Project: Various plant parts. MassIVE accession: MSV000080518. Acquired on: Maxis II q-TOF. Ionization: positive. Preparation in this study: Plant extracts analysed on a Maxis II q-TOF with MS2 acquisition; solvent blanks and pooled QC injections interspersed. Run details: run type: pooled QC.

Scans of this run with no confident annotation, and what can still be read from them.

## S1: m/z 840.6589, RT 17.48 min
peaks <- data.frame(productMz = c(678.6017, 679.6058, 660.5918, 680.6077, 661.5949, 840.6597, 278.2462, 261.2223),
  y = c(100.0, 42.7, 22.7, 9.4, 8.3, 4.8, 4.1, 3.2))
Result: Probably HexCer 42:3;O4, C48H89NO10, as [M+H]+. A better scan would help confirm this.
Peaks: 840.6597 = C48H90NO10+ precursor; 678.6017 = C42H80NO5+; 660.5918 = C42H78NO4+; 278.2462 = C18H32NO+

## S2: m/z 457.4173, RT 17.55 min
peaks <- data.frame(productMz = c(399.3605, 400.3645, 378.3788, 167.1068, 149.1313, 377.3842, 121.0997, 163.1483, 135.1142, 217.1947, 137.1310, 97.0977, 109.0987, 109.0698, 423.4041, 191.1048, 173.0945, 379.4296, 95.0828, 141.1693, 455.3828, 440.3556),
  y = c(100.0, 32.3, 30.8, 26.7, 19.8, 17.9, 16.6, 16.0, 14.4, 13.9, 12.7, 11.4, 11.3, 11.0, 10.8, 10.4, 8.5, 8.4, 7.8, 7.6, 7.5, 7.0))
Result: Small ions: 163.1483 C12H19+.

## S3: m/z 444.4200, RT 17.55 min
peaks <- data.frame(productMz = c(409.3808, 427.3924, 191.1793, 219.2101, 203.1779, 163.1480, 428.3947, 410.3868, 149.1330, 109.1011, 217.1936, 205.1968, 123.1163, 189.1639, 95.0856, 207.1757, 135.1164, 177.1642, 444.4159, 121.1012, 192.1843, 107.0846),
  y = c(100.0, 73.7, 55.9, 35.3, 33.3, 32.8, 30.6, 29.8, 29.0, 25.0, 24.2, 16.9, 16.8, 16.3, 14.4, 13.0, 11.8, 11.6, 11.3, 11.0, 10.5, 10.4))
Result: Ion C30H54NO+, likely [M+NH4]+ of C30H50O; structure open. A better scan would help confirm this.
Peaks: 444.4159 = C30H54NO+ precursor; 427.3924 = C30H51O+ (loss of NH3); 409.3808 = C30H49+ (loss of H2O + NH3); 219.2101 = C16H27+; 217.1936 = C16H25+; 207.1757 = C14H23O+; 205.1968 = C15H25+; 203.1779 = C15H23+; 191.1793 = C14H23+; 189.1639 = C14H21+; 177.1642 = C13H21+; 163.1480 = C12H19+; 149.1330 = C11H17+; 135.1164 = C10H15+; 123.1163 = C9H15+; 121.1012 = C9H13+; 109.1011 = C8H13+; 107.0846 = C8H11+; 95.0856 = C7H11+

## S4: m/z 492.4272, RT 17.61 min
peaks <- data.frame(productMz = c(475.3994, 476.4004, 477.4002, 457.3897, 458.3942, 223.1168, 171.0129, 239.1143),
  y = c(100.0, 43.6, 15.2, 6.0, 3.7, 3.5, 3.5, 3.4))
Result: Precursor loses NH3 to 475.3994.

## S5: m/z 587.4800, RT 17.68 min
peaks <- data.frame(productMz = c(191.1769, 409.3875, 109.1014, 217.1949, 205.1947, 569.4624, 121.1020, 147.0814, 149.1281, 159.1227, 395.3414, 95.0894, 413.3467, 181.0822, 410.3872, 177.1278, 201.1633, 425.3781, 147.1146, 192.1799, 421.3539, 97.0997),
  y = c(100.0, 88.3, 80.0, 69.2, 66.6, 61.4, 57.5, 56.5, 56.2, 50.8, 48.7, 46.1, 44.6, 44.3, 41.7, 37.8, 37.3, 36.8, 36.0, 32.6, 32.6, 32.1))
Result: Small ions: 121.1020 C9H13+, 97.0997 C7H13+.

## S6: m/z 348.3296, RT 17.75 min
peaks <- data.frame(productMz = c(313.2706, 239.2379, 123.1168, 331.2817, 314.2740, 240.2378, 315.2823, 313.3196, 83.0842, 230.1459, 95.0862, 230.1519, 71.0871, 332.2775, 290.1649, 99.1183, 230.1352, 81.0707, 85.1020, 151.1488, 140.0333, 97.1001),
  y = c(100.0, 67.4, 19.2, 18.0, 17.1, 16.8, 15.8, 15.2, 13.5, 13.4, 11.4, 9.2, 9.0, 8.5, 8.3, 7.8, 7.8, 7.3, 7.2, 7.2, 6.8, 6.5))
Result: Tentative composition C23H42NO+. The call may need more than this one scan. Some main peaks are unassigned, so the spectrum may be mixed.

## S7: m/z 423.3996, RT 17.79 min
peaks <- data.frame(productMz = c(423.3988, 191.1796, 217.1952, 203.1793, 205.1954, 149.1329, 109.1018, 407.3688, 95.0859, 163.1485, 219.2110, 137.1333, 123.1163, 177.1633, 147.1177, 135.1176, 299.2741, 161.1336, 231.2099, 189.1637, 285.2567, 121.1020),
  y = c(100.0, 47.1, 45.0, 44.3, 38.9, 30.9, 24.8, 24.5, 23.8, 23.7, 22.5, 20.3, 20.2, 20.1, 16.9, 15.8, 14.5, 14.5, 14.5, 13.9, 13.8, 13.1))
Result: Tentative composition C31H51+. A better scan would help confirm this.
Peaks: 423.3988 = C31H51+ precursor; 407.3688 = C30H47+ (loss of CH4); 299.2741 = C22H35+; 285.2567 = C21H33+; 231.2099 = C17H27+; 219.2110 = C16H27+; 217.1952 = C16H25+; 205.1954 = C15H25+; 203.1793 = C15H23+; 191.1796 = C14H23+; 189.1637 = C14H21+; 177.1633 = C13H21+; 163.1485 = C12H19+; 161.1336 = C12H17+; 149.1329 = C11H17+; 147.1177 = C11H15+; 137.1333 = C10H17+; 135.1176 = C10H15+; 123.1163 = C9H15+; 121.1020 = C9H13+; 109.1018 = C8H13+; 95.0859 = C7H11+

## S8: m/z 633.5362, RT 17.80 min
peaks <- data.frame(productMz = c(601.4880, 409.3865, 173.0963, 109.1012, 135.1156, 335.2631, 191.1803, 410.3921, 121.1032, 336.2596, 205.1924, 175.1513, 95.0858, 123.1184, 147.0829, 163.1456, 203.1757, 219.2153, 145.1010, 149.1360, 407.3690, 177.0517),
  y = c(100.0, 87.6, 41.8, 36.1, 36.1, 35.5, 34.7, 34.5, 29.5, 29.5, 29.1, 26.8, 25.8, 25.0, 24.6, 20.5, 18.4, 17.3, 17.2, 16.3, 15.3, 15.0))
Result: Small ions: 123.1184 C9H15+.

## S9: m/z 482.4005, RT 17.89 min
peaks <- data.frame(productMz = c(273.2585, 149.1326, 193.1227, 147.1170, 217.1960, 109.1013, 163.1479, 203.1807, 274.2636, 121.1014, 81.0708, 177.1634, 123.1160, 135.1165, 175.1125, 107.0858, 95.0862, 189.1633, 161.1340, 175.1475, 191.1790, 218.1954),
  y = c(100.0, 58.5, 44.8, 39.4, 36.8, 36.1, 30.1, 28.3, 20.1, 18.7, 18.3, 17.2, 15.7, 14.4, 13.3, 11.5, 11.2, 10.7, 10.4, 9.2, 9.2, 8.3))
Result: Ion C32H52NO2+, likely [M+NH4]+ of C32H48O2; structure open.
Peaks: 273.2585 = C20H33+; 217.1960 = C16H25+; 203.1807 = C15H23+; 193.1227 = C12H17O2+; 191.1790 = C14H23+; 189.1633 = C14H21+; 177.1634 = C13H21+; 175.1475 = C13H19+; 175.1125 = C12H15O+; 163.1479 = C12H19+; 161.1340 = C12H17+; 149.1326 = C11H17+; 147.1170 = C11H15+; 135.1165 = C10H15+; 123.1160 = C9H15+; 121.1014 = C9H13+; 109.1013 = C8H13+; 107.0858 = C8H11+; 95.0862 = C7H11+; 81.0708 = C6H9+

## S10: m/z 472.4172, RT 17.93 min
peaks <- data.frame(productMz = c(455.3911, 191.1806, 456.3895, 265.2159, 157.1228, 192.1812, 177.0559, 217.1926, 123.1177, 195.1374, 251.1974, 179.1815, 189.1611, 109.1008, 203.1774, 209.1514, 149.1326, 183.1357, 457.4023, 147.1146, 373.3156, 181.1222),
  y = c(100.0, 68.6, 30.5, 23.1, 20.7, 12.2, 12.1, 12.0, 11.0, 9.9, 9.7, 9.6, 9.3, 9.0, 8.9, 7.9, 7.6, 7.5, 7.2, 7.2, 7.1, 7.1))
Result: Tentative composition C31H54NO2+.
Peaks: 455.3911 = C31H51O2+ (loss of NH3); 265.2159 = C17H29O2+; 251.1974 = C16H27O2+; 217.1926 = C16H25+; 209.1514 = C13H21O2+; 203.1774 = C15H23+; 195.1374 = C12H19O2+; 191.1806 = C14H23+; 183.1357 = C11H19O2+; 181.1222 = C11H17O2+; 157.1228 = C9H17O2+; 149.1326 = C11H17+; 147.1146 = C11H15+; 123.1177 = C9H15+; 109.1008 = C8H13+

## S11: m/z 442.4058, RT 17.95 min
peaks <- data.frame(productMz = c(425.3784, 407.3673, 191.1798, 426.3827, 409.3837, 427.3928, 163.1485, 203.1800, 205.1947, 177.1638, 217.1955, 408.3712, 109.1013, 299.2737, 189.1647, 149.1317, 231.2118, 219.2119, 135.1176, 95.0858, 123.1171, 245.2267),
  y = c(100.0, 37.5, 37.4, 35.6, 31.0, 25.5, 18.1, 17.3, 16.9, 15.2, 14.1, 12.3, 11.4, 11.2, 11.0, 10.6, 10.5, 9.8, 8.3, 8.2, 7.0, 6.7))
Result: Ion C30H52NO+, likely [M+NH4]+ of C30H48O; structure open. A better scan would help confirm this.
Peaks: 425.3784 = C30H49O+ (loss of NH3); 407.3673 = C30H47+ (loss of H2O + NH3); 299.2737 = C22H35+; 245.2267 = C18H29+; 231.2118 = C17H27+; 219.2119 = C16H27+; 217.1955 = C16H25+; 205.1947 = C15H25+; 203.1800 = C15H23+; 191.1798 = C14H23+; 189.1647 = C14H21+; 177.1638 = C13H21+; 163.1485 = C12H19+; 149.1317 = C11H17+; 135.1176 = C10H15+; 123.1171 = C9H15+; 109.1013 = C8H13+; 95.0858 = C7H11+

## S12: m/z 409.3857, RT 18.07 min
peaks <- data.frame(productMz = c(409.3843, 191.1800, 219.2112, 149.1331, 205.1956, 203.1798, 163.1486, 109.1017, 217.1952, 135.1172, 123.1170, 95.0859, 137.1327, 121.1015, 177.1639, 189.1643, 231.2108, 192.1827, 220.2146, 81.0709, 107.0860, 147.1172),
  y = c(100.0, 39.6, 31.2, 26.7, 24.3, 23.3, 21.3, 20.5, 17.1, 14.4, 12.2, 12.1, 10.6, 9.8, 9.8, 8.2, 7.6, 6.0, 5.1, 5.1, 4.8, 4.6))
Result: The ion is C30H49+. A better scan would help confirm this.
Peaks: 409.3843 = C30H49+ precursor; 231.2108 = C17H27+; 219.2112 = C16H27+; 217.1952 = C16H25+; 205.1956 = C15H25+; 203.1798 = C15H23+; 191.1800 = C14H23+; 189.1643 = C14H21+; 177.1639 = C13H21+; 163.1486 = C12H19+; 149.1331 = C11H17+; 147.1172 = C11H15+; 137.1327 = C10H17+; 135.1172 = C10H15+; 123.1170 = C9H15+; 121.1015 = C9H13+; 109.1017 = C8H13+; 107.0860 = C8H11+; 95.0859 = C7H11+; 81.0709 = C6H9+

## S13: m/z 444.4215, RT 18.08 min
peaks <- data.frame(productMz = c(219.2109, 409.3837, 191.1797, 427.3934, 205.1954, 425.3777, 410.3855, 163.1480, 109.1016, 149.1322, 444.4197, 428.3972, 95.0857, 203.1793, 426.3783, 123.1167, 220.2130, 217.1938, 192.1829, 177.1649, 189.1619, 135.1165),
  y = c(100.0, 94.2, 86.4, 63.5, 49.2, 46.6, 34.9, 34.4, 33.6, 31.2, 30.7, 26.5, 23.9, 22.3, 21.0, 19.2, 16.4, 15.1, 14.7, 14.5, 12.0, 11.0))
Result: The ion is C30H54NO+. A better scan would help confirm this.
Peaks: 444.4197 = C30H54NO+ precursor; 427.3934 = C30H51O+ (loss of NH3); 409.3837 = C30H49+ (loss of H2O + NH3); 219.2109 = C16H27+; 217.1938 = C16H25+; 205.1954 = C15H25+; 203.1793 = C15H23+; 191.1797 = C14H23+; 189.1619 = C14H21+; 177.1649 = C13H21+; 163.1480 = C12H19+; 149.1322 = C11H17+; 135.1165 = C10H15+; 123.1167 = C9H15+; 109.1016 = C8H13+; 95.0857 = C7H11+
Chance of each structure for C30H50O [M+NH4]+: beta-amyrin, CC1(C)CCC2(C)CCC3(C)C(=CCC4C5(C)CCC(O)C(C)(C)C5CCC43C)C2C1, p=0.20; CC(C)C1=C2CCC3(C)C(CCC4C5(C)CCC(O)C(C)(C)C5CCC43C)C2(C)CC1, p=0.04; not listed, p=0.76

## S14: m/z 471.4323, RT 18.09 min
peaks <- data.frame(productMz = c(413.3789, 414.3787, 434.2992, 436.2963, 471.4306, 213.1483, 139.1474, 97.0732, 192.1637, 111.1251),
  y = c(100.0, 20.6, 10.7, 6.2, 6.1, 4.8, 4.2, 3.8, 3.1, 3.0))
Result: Ranked ion formulas (unconfirmed): C31H55N2O+ (score 0.21, explains 44%).

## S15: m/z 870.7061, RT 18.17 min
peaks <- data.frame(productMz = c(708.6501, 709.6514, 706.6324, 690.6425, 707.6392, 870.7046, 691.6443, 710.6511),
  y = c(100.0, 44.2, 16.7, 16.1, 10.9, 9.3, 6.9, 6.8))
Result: Ion C50H96NO10+, likely [M+H]+ of C50H95NO10; structure open. A better scan would help confirm this.
Peaks: 870.7046 = C50H96NO10+ precursor; 710.6511 = C47H84NO3+; 708.6501 = C44H86NO5+; 706.6324 = C44H84NO5+; 690.6425 = C44H84NO4+

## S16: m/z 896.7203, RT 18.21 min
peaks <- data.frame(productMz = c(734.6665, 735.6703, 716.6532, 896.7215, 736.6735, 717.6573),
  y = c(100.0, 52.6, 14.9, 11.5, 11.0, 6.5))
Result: Precursor loses C6H10O5 to 734.6665, C6H12O6 to 716.6532.

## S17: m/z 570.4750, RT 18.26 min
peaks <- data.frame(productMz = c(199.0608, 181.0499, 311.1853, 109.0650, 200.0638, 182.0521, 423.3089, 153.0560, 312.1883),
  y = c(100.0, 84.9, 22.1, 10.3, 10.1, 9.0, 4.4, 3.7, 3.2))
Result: Ion C33H64NO6+, likely [M+NH4]+ of C33H60O6; structure open.
Peaks: 311.1853 = C17H27O5+; 199.0608 = C9H11O5+; 181.0499 = C9H9O4+; 109.0650 = C7H9O+
Chance of each structure for C33H60O6 [M+NH4]+: tris(2-ethylhexyl) cyclohexane-1,2,4-tricarboxylate, CCCCC(CC)COC(=O)C1CCC(C(=O)OCC(CC)CCCC)C(C(=O)OCC(CC)CCCC)C1, p=0.16; tris(2-ethylhexyl) cyclohexane-1,2,3-tricarboxylate, CCCCC(CC)COC(=O)C1CCCC(C(=O)OCC(CC)CCCC)C1C(=O)OCC(CC)CCCC, p=0.10; tris(2-ethylhexyl) cyclohexane-1,3,5-tricarboxylate, CCCCC(CC)COC(=O)C1CC(C(=O)OCC(CC)CCCC)CC(C(=O)OCC(CC)CCCC)C1, p=0.07; trioctyl cyclohexane-1,3,5-tricarboxylate, CCCCCCCCOC(=O)C1CC(C(=O)OCCCCCCCC)CC(C(=O)OCCCCCCCC)C1, p=0.05; tris(6-methylheptyl) cyclohexane-1,3,5-tricarboxylate, CC(C)CCCCCOC(=O)C1CC(C(=O)OCCCCCC(C)C)CC(C(=O)OCCCCCC(C)C)C1, p=0.04; not listed, p=0.58

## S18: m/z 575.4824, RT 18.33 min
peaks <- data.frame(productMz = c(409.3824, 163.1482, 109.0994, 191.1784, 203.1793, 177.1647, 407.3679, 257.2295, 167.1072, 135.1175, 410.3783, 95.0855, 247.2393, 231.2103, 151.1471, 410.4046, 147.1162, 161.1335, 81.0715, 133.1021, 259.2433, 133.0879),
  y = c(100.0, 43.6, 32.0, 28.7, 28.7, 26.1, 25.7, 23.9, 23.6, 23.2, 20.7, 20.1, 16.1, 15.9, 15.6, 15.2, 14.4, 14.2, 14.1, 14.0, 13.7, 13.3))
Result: Ion C40H63O2+, likely [M+H]+ of C40H62O2; structure open. A better scan would help confirm this.
Peaks: 409.3824 = C30H49+; 407.3679 = C30H47+; 259.2433 = C19H31+; 247.2393 = C18H31+; 231.2103 = C17H27+; 203.1793 = C15H23+; 191.1784 = C14H23+; 177.1647 = C13H21+; 167.1072 = C10H15O2+; 163.1482 = C12H19+; 161.1335 = C12H17+; 151.1471 = C11H19+; 147.1162 = C11H15+; 135.1175 = C10H15+; 133.1021 = C10H13+; 109.0994 = C8H13+; 95.0855 = C7H11+; 81.0715 = C6H9+

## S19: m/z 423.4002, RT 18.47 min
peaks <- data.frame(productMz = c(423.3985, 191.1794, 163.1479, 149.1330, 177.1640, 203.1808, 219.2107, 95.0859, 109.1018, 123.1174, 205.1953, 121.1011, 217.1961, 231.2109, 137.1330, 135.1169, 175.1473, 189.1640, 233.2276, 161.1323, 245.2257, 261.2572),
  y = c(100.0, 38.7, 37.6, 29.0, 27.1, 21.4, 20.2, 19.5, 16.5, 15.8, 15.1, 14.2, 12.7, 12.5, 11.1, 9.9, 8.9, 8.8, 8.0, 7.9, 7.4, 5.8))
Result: Tentative composition C31H51+.
Peaks: 423.3985 = C31H51+ precursor; 261.2572 = C19H33+; 245.2257 = C18H29+; 233.2276 = C17H29+; 231.2109 = C17H27+; 219.2107 = C16H27+; 217.1961 = C16H25+; 205.1953 = C15H25+; 203.1808 = C15H23+; 191.1794 = C14H23+; 189.1640 = C14H21+; 177.1640 = C13H21+; 175.1473 = C13H19+; 163.1479 = C12H19+; 161.1323 = C12H17+; 149.1330 = C11H17+; 137.1330 = C10H17+; 135.1169 = C10H15+; 123.1174 = C9H15+; 121.1011 = C9H13+; 109.1018 = C8H13+; 95.0859 = C7H11+

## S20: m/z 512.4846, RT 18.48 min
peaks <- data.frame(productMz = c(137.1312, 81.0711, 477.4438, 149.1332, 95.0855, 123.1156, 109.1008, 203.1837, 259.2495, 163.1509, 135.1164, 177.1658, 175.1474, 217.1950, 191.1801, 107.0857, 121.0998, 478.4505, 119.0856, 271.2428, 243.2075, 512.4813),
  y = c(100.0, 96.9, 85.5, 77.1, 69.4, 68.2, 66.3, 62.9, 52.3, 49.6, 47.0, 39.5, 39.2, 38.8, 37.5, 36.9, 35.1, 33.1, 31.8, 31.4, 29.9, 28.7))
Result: Ion C35H62NO+, likely [M+NH4]+ of C35H58O; structure open.
Peaks: 512.4813 = C35H62NO+ precursor; 477.4438 = C35H57+ (loss of H2O + NH3); 271.2428 = C20H31+; 243.2075 = C18H27+; 217.1950 = C16H25+; 191.1801 = C14H23+; 175.1474 = C13H19+; 149.1332 = C11H17+; 137.1312 = C10H17+; 135.1164 = C10H15+; 123.1156 = C9H15+; 121.0998 = C9H13+; 119.0856 = C9H11+; 109.1008 = C8H13+; 107.0857 = C8H11+; 95.0855 = C7H11+; 81.0711 = C6H9+

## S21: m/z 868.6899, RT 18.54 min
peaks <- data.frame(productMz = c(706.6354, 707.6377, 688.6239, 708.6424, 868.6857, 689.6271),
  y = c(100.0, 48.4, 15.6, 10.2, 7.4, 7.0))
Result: Precursor loses C6H10O5 to 706.6354, C6H12O6 to 688.6239.

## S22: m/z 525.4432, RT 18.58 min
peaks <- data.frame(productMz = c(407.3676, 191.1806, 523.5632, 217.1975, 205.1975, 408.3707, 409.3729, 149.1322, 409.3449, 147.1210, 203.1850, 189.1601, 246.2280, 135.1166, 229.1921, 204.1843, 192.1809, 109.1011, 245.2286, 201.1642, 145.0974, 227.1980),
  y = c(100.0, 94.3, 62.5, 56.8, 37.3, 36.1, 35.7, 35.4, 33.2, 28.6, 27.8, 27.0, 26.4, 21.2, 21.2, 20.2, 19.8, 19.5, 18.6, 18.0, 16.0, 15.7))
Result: Tentative composition C34H57N2O2+. This ion alone may not settle the call.
Peaks: 409.3449 = C29H45O+; 407.3676 = C30H47+; 245.2286 = C18H29+; 227.1980 = C14H27O2+; 201.1642 = C15H21+; 191.1806 = C14H23+; 189.1601 = C9H21N2O2+; 149.1322 = C11H17+; 145.0974 = C6H13N2O2+; 135.1166 = C10H15+; 109.1011 = C8H13+
